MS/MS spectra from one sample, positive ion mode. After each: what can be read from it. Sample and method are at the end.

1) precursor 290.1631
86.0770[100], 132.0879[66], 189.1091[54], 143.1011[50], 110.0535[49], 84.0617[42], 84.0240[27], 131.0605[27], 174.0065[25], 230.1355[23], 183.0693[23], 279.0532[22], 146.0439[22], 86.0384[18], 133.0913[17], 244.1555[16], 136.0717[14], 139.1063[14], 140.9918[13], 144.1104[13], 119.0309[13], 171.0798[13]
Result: Fragments with one fitting formula: 131.0605 C8H7N2+. No formula scored well. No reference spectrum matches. Elutes at 2.0 min.

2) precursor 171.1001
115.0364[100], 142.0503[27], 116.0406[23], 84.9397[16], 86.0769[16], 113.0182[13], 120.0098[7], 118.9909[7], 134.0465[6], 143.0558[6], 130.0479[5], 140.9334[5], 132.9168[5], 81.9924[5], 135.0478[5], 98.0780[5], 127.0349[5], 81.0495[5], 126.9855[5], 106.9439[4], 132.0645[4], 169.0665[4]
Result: Losses from the precursor: C4H8 to 115.0364. Tentative composition C7H16NaO3+. Elutes at 2.0 min.
Chance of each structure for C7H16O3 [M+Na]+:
  3-[(2-methylpropan-2-yl)oxy]propane-1,2-diol, CC(C)(C)OCC(O)CO 29%
  2-[(2-methylpropan-2-yl)oxy]propane-1,3-diol, CC(C)(C)OC(CO)CO 6%
  other 65%

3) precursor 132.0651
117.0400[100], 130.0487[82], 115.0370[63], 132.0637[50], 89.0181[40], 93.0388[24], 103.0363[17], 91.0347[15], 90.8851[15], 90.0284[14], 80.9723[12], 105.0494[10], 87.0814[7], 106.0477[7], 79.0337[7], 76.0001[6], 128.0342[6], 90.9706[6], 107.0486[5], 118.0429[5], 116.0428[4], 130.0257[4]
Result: No formula scored well. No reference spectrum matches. Elutes at 1.9 min.

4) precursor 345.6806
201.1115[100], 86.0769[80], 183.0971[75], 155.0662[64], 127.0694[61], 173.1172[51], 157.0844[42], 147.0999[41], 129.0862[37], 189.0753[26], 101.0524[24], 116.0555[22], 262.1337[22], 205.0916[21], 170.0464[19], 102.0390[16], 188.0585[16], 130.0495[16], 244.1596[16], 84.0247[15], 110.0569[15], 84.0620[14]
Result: Fragments with one fitting formula: 130.0495 C5H8NO3+. No formula scored well. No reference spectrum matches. Elutes at 2.0 min.

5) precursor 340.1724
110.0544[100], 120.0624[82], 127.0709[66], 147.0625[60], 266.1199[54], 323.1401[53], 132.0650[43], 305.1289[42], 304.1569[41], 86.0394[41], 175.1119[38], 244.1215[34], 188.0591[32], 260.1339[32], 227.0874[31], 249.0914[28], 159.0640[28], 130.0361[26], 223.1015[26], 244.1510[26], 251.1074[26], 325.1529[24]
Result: Fragments with one fitting formula: 132.0650 C5H10NO3+. No formula scored well. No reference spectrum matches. Elutes at 2.0 min.

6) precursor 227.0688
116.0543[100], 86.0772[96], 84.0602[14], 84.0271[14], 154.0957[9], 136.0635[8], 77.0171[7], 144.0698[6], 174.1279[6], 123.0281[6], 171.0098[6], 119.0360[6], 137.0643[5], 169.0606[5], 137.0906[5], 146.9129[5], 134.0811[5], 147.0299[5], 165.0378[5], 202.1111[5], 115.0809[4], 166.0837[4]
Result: No formula scored well. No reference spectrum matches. Elutes at 2.0 min.

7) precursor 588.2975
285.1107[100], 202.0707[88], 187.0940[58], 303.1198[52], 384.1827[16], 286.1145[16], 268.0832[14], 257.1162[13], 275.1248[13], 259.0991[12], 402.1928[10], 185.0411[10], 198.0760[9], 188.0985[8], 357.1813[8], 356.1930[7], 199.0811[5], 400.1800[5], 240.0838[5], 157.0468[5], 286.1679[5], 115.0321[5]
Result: Tentative composition C24H42N7O10+. This scan alone may not settle the call. Elutes at 1.9 min.

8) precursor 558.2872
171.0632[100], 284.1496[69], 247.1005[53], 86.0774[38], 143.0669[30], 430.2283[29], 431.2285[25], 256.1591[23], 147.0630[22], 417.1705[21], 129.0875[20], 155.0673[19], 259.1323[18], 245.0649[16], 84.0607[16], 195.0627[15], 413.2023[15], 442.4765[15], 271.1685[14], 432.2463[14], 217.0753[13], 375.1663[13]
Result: C23H40N7O9+; most likely C23H39N7O9 as [M+H]+. No structure assigned. This scan alone may not settle the call. Elutes at 2.0 min.

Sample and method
Mass spectrometer: maXis
Method: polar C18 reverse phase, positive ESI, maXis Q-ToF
Time: 72 h anaerobic incubation
Strain: Lactobacillus vaginalis EX336960VC05
Extract: methanol
Medium: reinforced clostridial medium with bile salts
Run type: medium control
Title: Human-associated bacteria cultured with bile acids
